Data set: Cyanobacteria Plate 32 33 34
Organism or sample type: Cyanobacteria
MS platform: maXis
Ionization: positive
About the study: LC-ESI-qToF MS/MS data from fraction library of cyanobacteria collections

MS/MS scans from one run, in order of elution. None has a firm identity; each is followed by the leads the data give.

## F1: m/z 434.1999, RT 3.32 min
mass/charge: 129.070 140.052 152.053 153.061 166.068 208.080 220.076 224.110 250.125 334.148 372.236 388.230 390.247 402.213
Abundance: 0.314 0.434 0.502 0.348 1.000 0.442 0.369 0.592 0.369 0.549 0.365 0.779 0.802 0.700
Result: Small ions: 129.070 C10H9+. No formula scored well. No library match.

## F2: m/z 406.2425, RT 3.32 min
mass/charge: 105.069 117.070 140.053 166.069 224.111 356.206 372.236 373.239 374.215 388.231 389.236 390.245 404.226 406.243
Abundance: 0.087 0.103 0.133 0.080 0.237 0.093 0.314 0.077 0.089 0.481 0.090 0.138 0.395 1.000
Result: Neutral losses: H2O to 388.231, CH4O to 374.215. Ranked ion formulas (unconfirmed): C23H36NO3S+, score 0.66. If right, neutral C23H35NO3S, [M+H]+. If C23H36NO3S+: fragment formulas: 388.231 C23H34NO2S+, 374.215 C22H32NO2S+, 356.206 C22H30NOS+, 224.111 C12H18NOS+, 117.070 C9H9+, 105.069 C8H9+. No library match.

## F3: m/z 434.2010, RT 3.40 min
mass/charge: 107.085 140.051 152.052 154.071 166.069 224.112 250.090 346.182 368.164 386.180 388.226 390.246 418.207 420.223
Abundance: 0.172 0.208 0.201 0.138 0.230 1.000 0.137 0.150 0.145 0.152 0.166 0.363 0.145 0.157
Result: Small ions: 107.085 C8H11+. No formula scored well. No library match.

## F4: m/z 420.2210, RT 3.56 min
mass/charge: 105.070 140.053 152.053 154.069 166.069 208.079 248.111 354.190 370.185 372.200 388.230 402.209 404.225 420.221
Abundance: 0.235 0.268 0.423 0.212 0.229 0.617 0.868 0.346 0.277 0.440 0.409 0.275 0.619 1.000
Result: Neutral losses: H2O to 402.209. Ranked ion formulas (unconfirmed): C23H34NO4S+, score 0.83. If right, neutral C23H33NO4S, [M+H]+. If C23H34NO4S+: peaks explained: 402.209 C23H32NO3S+, 372.200 C22H30NO2S+, 370.185 C22H28NO2S+, 354.190 C22H28NOS+, 248.111 C14H18NOS+, 208.079 C11H14NOS+, 154.069 C8H12NS+, 105.070 C8H9+. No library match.

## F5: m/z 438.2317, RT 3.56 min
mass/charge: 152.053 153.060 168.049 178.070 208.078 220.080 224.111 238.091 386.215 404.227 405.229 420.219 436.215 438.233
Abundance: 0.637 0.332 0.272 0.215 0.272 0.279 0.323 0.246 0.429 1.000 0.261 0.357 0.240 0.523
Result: Neutral losses: H2O to 420.219. Ranked ion formulas (unconfirmed): C23H36NO5S+, score 0.76. If right, neutral C23H35NO5S, [M+H]+. If C23H36NO5S+: assigned ions: 420.219 C23H34NO4S+, 224.111 C12H18NOS+, 220.080 C12H14NOS+, 208.078 C11H14NOS+. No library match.

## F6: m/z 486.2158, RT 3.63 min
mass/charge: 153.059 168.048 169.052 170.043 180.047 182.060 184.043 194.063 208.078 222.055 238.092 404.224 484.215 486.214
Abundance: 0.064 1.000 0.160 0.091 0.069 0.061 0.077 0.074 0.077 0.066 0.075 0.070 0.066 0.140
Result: Ranked ion formulas (unconfirmed): C23H36NO8S+, score 0.23. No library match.

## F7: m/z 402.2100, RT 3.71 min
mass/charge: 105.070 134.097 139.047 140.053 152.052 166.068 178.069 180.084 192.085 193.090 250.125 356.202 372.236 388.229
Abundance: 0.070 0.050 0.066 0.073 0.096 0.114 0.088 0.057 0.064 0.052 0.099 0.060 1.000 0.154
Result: Small ions: 134.097 C9H12N+, 105.070 C8H9+. No formula scored well. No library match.

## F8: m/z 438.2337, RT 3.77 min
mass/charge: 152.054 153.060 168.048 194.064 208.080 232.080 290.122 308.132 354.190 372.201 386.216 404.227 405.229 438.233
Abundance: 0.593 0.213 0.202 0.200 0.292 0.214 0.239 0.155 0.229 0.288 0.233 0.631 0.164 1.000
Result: Ranked ion formulas (unconfirmed): C23H36NO5S+, score 0.21. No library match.
